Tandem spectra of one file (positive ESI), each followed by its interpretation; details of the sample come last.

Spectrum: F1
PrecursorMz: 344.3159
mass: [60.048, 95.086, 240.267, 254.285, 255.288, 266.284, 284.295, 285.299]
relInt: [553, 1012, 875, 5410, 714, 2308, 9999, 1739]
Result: Tentatively the lipid Cer 20:0;O2 (C20H41NO3, [M+H]+). Retention time: 7.2 min.
Assigned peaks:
95.086 C7H11+
254.285 C17H36N+ (C3H6O3 lost)
266.284 C18H36N+ (C2H6O3 lost)
284.295 C18H38NO+ (C2H4O2 lost)

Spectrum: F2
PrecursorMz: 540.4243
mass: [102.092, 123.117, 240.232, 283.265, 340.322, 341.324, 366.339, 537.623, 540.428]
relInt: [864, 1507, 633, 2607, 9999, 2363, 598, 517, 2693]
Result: C31H58NO6+; most likely C31H57NO6 as [M+H]+. No structure assigned. Likely class: Fatty Acyls. Retention time: 7.9 min.
Structure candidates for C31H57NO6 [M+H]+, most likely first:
CCCCCCCCCCCCCCCC(=O)OCCN1C(C)(C)CC(OC(=O)CCC(=O)O)CC1(C)C (in silico), p=0.23
not listed, p=0.77
Assigned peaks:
102.092 C5H12NO+
123.117 C9H15+
240.232 C15H30NO+
340.322 C21H42NO2+
540.428 C31H58NO6+ (precursor)

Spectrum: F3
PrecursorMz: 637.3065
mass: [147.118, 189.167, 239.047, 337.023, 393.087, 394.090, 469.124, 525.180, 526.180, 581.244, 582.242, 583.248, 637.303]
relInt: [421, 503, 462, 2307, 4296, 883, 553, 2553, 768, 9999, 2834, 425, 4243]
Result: Best ion formula, uncertain: C33H51O8P2+. Retention time: 8.8 min.
Structure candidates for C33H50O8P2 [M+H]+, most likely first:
CC(C)(C)c1ccc(OP2(=O)OCC3(CO2)COP(=O)(Oc2ccc(C(C)(C)C)cc2C(C)(C)C)OC3)c(C(C)(C)C)c1, p=0.47
not listed, p=0.53
Assigned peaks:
147.118 C11H15+
239.047 C11H12O4P+
337.023 C11H15O8P2+
393.087 C15H23O8P2+
525.180 C25H35O8P2+
581.244 C29H43O8P2+ (C4H8 lost)
637.303 C33H51O8P2+ (precursor)

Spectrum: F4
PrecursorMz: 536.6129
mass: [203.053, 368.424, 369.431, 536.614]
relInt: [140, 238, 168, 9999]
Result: Composition C37H78N+; not identified further. Retention time: 9.1 min.

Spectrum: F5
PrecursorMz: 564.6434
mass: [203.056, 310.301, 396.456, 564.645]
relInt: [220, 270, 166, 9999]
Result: Best ion formula, uncertain: C39H82N+. Retention time: 9.5 min.

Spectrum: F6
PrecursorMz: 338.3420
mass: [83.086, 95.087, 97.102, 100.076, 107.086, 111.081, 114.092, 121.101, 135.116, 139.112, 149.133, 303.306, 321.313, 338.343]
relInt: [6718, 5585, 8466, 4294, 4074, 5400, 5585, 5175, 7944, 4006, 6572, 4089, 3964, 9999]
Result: C22H44NO+; most likely C22H43NO as [M+H]+. No structure assigned. Likely class: Fatty Acyls. Retention time: 9.8 min.
Assigned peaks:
83.086 C6H11+
97.102 C7H13+
100.076 C5H10NO+
107.086 C8H11+
111.081 C7H11O+
114.092 C6H12NO+
121.101 C9H13+
135.116 C10H15+
139.112 C9H15O+
149.133 C11H17+
338.343 C22H44NO+ (precursor)

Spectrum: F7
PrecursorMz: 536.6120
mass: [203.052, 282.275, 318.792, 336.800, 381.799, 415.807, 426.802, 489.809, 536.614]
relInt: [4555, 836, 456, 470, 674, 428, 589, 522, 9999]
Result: Best ion formula, uncertain: C37H78N+. Retention time: 11.3 min.

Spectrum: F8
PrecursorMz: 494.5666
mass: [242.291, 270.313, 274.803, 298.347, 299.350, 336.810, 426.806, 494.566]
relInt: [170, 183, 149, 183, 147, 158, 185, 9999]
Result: Best ion formula, uncertain: C34H72N+. A better scan would help confirm this. Retention time: 11.7 min.

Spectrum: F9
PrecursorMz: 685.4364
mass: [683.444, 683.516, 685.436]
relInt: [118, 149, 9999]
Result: Best ion formula, uncertain: C42H63NaO4P+. Another ion of the same compound would help confirm this. Retention time: 11.8 min.

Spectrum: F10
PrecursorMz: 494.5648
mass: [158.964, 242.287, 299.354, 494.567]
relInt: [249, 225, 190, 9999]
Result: Best ion formula, uncertain: C34H72N+. A better scan would help confirm this. Retention time: 12.8 min.

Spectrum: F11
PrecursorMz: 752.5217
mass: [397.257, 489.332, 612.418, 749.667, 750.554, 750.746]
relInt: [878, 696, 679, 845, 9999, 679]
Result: Best ion formula, uncertain: C42H75NO8P+. Retention time: 12.9 min.

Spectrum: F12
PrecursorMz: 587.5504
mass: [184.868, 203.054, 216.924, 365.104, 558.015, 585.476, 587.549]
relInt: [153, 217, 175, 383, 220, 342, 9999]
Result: Composition C36H72N2NaO2+; not identified further. Another ion of the same compound would help confirm this. Retention time: 13.1 min.

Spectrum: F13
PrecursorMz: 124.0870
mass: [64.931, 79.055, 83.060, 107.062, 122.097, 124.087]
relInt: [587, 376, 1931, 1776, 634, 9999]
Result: Composition C6H10N3+; not identified further. Retention time: 13.1 min.

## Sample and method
Source given for the study: food metagenome
MS platform: maXis
Preparation in this study: Standard ethanol extraction of liquid foods; C18 reversed-phase UHPLC on a Bruker maXis Impact, positive polarity data-dependent MS/MS.
Sample metadata: extract: ethanol; method: C18 RP-UHPLC, positive mode, maXis Impact; material: beverage_nondairy_fermented_tea_flavored
Dataset: GFOP - Food - Plate8 normalLQ
